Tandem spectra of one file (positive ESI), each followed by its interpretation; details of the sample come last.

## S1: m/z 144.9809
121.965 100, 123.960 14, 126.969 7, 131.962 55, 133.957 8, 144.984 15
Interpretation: Reads as inorganic or metal-containing ion. It comes off at 583 s.

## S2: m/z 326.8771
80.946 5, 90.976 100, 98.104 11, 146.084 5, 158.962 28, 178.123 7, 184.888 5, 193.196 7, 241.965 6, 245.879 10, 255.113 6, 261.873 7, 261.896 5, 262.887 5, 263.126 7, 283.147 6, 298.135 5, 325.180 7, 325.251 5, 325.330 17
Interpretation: Probably not a sample metabolite as such: salt cluster ion, C2H4O4Cl2F3Na3K+. A better scan would help confirm this. It comes off at 596 s.

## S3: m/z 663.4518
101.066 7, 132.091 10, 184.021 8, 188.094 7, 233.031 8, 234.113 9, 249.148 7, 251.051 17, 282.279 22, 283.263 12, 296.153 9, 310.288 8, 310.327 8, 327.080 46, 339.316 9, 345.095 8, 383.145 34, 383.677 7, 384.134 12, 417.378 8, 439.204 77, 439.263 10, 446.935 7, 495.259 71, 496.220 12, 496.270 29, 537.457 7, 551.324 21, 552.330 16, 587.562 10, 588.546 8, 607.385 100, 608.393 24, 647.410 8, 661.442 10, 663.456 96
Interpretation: [M+H]+ of C42H63O4P; best candidate, uncertain: Tris(2,4-di-tert-butylphenyl)phosphate, CC(C)(C)c1ccc(OP(=O)(Oc2ccc(C(C)(C)C)cc2C(C)(C)C)Oc2ccc(C(C)(C)C)cc2C(C)(C)C)c(C(C)(C)C)c1. It comes off at 576 s.
Ranked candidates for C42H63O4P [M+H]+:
- Tris(2,4-di-tert-butylphenyl)phosphate, CC(C)(C)c1ccc(OP(=O)(Oc2ccc(C(C)(C)C)cc2C(C)(C)C)Oc2ccc(C(C)(C)C)cc2C(C)(C)C)c(C(C)(C)C)c1 0.55
- tris(2,5-ditert-butylphenyl) phosphate, CC(C)(C)c1ccc(C(C)(C)C)c(OP(=O)(Oc2cc(C(C)(C)C)ccc2C(C)(C)C)Oc2cc(C(C)(C)C)ccc2C(C)(C)C)c1 0.08
- tris(3,4-ditert-butylphenyl) phosphate, CC(C)(C)c1ccc(OP(=O)(Oc2ccc(C(C)(C)C)c(C(C)(C)C)c2)Oc2ccc(C(C)(C)C)c(C(C)(C)C)c2)cc1C(C)(C)C 0.06
- tris(3,5-ditert-butylphenyl) phosphate, CC(C)(C)c1cc(OP(=O)(Oc2cc(C(C)(C)C)cc(C(C)(C)C)c2)Oc2cc(C(C)(C)C)cc(C(C)(C)C)c2)cc(C(C)(C)C)c1 0.04
- tris(2,6-ditert-butylphenyl) phosphate, CC(C)(C)c1cccc(C(C)(C)C)c1OP(=O)(Oc1c(C(C)(C)C)cccc1C(C)(C)C)Oc1c(C(C)(C)C)cccc1C(C)(C)C 0.04
- something else 0.23
Annotated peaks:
- m/z 439.204 C26H32O4P+
- m/z 496.270 C30H41O4P+•
- m/z 551.324 C34H48O4P+
- m/z 552.330 C34H49O4P+•
- m/z 607.385 C38H56O4P+ (C4H8 lost)
- m/z 608.393 C38H57O4P+•
- m/z 663.456 C42H64O4P+ precursor

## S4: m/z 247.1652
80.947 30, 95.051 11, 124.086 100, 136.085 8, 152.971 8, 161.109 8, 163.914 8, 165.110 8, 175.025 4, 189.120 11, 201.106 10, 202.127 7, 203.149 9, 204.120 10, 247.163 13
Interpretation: Tentative composition C12H19N6+. A better scan would help confirm this. It comes off at 593 s.
Annotated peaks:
- m/z 124.086 C6H10N3+
- m/z 247.163 C12H19N6+ precursor

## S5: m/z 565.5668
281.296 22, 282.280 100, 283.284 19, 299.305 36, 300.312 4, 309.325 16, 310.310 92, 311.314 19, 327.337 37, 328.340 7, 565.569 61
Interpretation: Likely N-[2-(hexadecanoylamino)ethyl]octadecanamide, CCCCCCCCCCCCCCCCCC(=O)NCCNC(=O)CCCCCCCCCCCCCCC or a close isomer (C36H72N2O2, [M+H]+). Likely class: Fatty Acyls. It comes off at 574 s.
Ranked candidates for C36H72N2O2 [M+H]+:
- N-[2-(hexadecanoylamino)ethyl]octadecanamide, CCCCCCCCCCCCCCCCCC(=O)NCCNC(=O)CCCCCCCCCCCCCCC 0.73
- something else 0.27
Annotated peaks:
- m/z 281.296 C18H37N2+
- m/z 282.280 C18H36NO+
- m/z 299.305 C18H39N2O+
- m/z 309.325 C20H41N2+
- m/z 310.310 C20H40NO+
- m/z 327.337 C20H43N2O+
- m/z 565.569 C36H73N2O2+ precursor

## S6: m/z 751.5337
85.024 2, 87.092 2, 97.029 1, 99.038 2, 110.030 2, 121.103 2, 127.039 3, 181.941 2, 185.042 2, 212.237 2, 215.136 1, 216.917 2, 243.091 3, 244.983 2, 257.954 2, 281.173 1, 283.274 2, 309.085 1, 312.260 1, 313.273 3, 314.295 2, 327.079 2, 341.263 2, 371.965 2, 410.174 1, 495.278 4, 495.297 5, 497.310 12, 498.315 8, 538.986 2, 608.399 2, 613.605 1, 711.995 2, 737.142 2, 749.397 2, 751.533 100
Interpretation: Small ions: 127.039 C6H7O3+, 97.029 C5H5O2+, 87.092 C4H11N2+. It comes off at 552 s.

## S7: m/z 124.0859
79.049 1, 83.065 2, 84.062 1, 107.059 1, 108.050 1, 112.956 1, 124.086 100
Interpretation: The ion is C6H10N3+. A better scan would help confirm this. It comes off at 581 s.

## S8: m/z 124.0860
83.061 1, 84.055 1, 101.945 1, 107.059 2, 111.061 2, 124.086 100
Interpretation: Tentative composition C6H10N3+. It comes off at 542 s.
Annotated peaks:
- m/z 83.061 C4H7N2+ (C2H3N lost)
- m/z 84.055 C3H6N3+ (C3H4 lost)
- m/z 107.059 C6H7N2+ (NH3 lost)
- m/z 124.086 C6H10N3+ precursor

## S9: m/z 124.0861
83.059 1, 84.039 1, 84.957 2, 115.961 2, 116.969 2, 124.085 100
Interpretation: The ion is C6H10N3+. A better scan would help confirm this. It comes off at 496 s.

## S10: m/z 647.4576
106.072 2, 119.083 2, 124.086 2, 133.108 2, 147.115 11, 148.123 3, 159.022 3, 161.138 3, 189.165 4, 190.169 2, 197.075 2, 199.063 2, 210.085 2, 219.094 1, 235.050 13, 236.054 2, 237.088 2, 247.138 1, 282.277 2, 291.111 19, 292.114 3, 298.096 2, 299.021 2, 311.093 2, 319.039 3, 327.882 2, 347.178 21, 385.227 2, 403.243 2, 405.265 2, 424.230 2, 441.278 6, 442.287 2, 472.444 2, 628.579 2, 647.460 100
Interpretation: Tentative composition C42H64O3P+. It comes off at 566 s.
Ranked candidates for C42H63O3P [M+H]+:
- Irgafos 168, CC(C)(C)c1ccc(OP(Oc2ccc(C(C)(C)C)cc2C(C)(C)C)Oc2ccc(C(C)(C)C)cc2C(C)(C)C)c(C(C)(C)C)c1 0.34
- something else 0.66
Annotated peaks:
- m/z 147.115 C11H15+
- m/z 189.165 C14H21+
- m/z 235.050 C12H12O3P+
- m/z 647.460 C42H64O3P+ precursor

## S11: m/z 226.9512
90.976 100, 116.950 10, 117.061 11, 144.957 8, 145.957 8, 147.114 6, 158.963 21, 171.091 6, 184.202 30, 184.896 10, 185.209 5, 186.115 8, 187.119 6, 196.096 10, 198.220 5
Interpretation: Probably not a sample metabolite as such: salt cluster ion, C3H3O6Na4+. It comes off at 595 s.

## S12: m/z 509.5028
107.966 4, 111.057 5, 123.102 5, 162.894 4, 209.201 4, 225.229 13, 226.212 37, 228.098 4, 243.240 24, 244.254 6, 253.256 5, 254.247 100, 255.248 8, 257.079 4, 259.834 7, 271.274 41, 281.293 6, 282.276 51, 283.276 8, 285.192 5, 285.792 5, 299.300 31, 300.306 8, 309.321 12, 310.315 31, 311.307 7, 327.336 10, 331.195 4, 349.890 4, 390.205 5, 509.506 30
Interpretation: Likely N-[2-(tetradecanoylamino)ethyl]hexadecanamide, CCCCCCCCCCCCCCCC(=O)NCCNC(=O)CCCCCCCCCCCCC or a close isomer (C32H64N2O2, [M+H]+). A better scan would help confirm this. It comes off at 561 s.
Ranked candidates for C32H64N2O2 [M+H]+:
- N-[2-(tetradecanoylamino)ethyl]hexadecanamide, CCCCCCCCCCCCCCCC(=O)NCCNC(=O)CCCCCCCCCCCCC 0.73
- something else 0.27
Annotated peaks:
- m/z 209.201 C13H25N2+
- m/z 254.247 C16H32NO+
- m/z 271.274 C16H35N2O+
- m/z 281.293 C18H37N2+
- m/z 282.276 C18H36NO+
- m/z 311.307 C19H39N2O+
- m/z 327.336 C20H43N2O+
- m/z 509.506 C32H65N2O2+ precursor

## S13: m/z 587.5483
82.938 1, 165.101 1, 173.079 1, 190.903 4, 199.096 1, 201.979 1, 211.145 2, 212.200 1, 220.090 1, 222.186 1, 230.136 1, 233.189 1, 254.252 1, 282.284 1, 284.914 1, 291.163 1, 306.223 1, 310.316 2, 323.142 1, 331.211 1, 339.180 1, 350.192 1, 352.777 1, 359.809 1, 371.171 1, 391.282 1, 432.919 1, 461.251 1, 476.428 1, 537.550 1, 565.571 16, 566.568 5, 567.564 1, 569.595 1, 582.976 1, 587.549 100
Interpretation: Tentative composition C36H72N2NaO2+. Another ion of the same compound would help confirm this. It comes off at 577 s.

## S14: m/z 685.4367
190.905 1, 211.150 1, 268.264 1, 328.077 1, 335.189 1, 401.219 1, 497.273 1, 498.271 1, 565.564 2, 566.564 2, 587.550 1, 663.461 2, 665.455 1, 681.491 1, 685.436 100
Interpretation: Tentative composition C42H63NaO4P+. A better scan would help confirm this. It comes off at 573 s.

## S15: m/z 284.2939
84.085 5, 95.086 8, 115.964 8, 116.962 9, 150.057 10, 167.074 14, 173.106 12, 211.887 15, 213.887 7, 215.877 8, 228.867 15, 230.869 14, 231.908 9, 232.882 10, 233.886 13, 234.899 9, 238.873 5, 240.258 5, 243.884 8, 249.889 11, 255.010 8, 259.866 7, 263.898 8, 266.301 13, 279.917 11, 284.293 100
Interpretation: Tentative composition C18H38NO+. Some main peaks are unassigned, so the spectrum may be mixed. It comes off at 469 s.

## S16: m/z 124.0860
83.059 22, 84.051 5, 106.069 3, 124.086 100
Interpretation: The ion is C6H10N3+. A better scan would help confirm this. It comes off at 469 s.
Annotated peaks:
- m/z 83.059 C4H7N2+ (C2H3N lost)
- m/z 124.086 C6H10N3+ precursor

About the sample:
Organism listed for the study: Homo sapiens
Acquired on: maXis
Preparation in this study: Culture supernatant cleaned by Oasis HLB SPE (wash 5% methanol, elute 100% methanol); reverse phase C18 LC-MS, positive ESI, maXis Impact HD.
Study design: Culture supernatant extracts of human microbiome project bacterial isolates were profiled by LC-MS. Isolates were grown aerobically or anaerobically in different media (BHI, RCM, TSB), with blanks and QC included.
Strain: Clostridium symbiosum WAL-14163
Extract: SPE, 100% methanol elution
Material: culture supernatant
Medium: brain heart infusion broth
Setting: anaerobic
Method: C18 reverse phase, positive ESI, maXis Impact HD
Dataset: HMP cultures full set
Accession: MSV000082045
